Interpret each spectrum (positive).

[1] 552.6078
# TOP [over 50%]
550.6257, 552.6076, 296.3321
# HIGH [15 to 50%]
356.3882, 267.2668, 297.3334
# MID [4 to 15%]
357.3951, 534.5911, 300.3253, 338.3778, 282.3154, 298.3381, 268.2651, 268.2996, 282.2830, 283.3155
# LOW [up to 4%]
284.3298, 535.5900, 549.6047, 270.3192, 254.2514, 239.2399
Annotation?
Tentative composition C37H78NO+. It comes off at 9.7 min.

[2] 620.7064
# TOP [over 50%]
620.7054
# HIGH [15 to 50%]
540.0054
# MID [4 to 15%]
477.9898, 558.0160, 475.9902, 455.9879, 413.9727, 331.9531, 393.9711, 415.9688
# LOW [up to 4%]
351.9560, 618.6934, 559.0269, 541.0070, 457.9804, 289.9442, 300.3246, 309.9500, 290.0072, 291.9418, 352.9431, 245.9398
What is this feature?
Reads as inorganic or metal-containing ion. It comes off at 9.8 min.

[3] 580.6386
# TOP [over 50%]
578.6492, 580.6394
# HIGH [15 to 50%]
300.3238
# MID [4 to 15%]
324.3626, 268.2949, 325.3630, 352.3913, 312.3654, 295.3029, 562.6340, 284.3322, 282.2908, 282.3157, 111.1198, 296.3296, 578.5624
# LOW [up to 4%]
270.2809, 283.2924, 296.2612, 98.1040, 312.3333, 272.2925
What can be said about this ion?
Tentative composition C39H82NO+. This scan alone may not settle the call. It comes off at 9.4 min.

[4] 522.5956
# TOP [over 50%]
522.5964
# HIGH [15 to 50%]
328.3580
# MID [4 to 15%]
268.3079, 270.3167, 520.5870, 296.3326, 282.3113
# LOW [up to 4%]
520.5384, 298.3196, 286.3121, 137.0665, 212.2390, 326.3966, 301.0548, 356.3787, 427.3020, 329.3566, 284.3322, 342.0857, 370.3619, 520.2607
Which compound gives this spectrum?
Tentative composition C36H76N+. It comes off at 10.2 min.

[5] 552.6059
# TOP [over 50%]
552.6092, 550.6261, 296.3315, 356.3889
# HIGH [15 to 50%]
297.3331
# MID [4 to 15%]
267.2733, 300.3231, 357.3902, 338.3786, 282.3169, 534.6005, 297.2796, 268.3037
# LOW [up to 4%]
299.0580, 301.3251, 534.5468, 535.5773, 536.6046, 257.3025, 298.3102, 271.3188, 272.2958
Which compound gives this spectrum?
Tentative composition C37H78NO+. It comes off at 10.2 min.

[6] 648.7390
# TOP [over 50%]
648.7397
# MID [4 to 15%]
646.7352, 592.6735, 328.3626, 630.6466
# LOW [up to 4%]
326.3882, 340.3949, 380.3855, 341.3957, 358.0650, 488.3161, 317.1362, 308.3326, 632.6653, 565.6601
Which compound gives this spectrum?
Tentative composition C45H94N+. This scan alone may not settle the call. It comes off at 9.9 min.

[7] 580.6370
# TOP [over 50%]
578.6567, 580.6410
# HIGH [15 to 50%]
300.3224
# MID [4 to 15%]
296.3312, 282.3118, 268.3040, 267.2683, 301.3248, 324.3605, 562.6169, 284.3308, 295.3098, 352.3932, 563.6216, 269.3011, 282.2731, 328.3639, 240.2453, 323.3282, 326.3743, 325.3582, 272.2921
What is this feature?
Tentative composition C39H82NO+. This scan alone may not settle the call. It comes off at 10.0 min.

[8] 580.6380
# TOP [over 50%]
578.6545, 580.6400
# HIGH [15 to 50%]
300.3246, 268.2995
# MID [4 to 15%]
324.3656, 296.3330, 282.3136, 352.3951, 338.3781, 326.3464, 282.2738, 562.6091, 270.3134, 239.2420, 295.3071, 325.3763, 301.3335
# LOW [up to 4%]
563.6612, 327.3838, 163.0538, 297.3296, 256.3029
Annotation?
Tentative composition C39H82NO+. This scan alone may not settle the call. It comes off at 10.0 min.

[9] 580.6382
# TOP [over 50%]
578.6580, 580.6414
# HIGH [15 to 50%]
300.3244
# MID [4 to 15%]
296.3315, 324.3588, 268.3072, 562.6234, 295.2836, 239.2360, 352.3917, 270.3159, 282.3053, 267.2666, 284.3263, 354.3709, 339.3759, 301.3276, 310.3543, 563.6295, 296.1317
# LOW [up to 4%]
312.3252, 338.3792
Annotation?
Tentative composition C39H82NO+. This scan alone may not settle the call. It comes off at 9.4 min.

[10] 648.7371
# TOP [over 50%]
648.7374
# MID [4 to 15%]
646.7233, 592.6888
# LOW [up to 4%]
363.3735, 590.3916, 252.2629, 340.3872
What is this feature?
Tentative composition C45H94N+. It comes off at 9.9 min.

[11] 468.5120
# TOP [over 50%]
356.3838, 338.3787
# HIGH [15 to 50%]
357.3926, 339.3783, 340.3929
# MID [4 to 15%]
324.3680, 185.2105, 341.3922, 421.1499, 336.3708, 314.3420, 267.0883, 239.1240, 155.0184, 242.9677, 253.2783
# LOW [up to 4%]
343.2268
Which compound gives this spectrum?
Composition C31H66NO+; not identified further. This scan alone may not settle the call. Some main peaks are unassigned, so the spectrum may be mixed. It comes off at 10.2 min.

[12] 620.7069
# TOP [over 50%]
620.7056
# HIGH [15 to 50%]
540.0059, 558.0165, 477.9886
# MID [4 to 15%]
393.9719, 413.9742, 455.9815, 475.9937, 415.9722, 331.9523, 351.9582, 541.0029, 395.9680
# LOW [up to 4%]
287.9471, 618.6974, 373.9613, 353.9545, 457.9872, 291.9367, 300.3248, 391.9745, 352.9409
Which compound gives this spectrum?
Reads as inorganic or metal-containing ion. It comes off at 9.7 min.

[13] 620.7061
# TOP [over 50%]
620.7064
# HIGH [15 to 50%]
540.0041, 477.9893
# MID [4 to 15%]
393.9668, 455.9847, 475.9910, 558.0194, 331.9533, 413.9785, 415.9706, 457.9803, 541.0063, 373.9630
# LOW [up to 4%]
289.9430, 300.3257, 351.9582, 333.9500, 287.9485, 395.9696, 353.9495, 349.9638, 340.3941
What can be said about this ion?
Reads as inorganic or metal-containing ion. It comes off at 9.7 min.

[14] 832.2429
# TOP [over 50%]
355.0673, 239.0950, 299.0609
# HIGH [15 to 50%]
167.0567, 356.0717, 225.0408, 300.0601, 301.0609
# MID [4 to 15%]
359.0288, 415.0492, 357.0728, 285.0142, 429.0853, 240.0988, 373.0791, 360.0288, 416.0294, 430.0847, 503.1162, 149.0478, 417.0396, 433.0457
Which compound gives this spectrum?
Reads as siloxane background ion. It comes off at 10.2 min.

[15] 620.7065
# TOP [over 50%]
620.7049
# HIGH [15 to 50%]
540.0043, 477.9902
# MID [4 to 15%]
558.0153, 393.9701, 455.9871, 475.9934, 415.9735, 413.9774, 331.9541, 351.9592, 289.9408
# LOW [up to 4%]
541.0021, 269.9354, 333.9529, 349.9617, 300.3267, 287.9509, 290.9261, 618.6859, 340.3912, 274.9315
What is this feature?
Reads as inorganic or metal-containing ion. It comes off at 9.8 min.

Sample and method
Mass spectrometer: impact
Preparation in this study: DCM:MeOH 2:1 extraction; UltiMate 3000 UPLC, Kinetex 1.7 um C18 column (50x2.1 mm), Maxis Q-TOF (Bruker) ESI positive MS/MS.
Sample: run type: standard; material: sulfonamide standard mix
Title: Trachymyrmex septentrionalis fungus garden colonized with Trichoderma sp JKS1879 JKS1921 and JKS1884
